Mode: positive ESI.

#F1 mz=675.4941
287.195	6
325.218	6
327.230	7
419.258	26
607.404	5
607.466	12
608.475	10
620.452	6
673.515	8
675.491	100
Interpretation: Ranked ion formulas (unconfirmed): C37H72O8P+ (67% of fragment height). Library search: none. Retention 10.8 min.

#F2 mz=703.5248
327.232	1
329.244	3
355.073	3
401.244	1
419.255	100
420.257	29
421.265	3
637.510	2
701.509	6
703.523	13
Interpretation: Ion formula probably C39H72N2NaO7+. Retention 10.9 min.
Assigned peaks: 419.255 C21H36N2NaO5+; 703.523 C39H72N2NaO7+ (precursor)
Chance of each structure for C39H72N2O7 [M+Na]+: CCCCCCC=CC(CCCCCCC(=O)NCC(=O)NC(CO)C(=O)O)OC(=O)CCCCCCCCCCCCCCCCC 0.26; none of these 0.74

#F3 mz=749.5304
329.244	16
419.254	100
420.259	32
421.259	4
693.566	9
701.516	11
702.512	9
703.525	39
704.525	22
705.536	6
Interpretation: Precursor loses CH2O2 to 703.525. Ranked ion formulas (unconfirmed): C49H69N2O4+ (85% of fragment height). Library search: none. Retention 11.0 min.

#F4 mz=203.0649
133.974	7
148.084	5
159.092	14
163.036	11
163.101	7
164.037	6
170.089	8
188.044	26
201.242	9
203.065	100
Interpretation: The ion is C11H11N2S+. This scan alone may not settle the call. Retention 12.0 min.

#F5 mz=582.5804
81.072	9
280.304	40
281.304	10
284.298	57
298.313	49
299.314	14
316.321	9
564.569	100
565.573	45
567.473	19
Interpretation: The ion is C37H76NO3+. Retention 12.0 min.

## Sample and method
Organism or sample type: Homo sapiens
Instrument: maXis
Study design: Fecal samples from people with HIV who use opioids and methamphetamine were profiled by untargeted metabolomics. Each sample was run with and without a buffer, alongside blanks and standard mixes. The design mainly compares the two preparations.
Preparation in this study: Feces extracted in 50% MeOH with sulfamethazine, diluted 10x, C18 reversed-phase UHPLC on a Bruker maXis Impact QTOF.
This injection: clinical group: HIV infection with opioid and methamphetamine addiction; extract: 50% methanol; treatment: no buffer; material: feces; method: C18 RP-UHPLC, Bruker maXis Impact
Title: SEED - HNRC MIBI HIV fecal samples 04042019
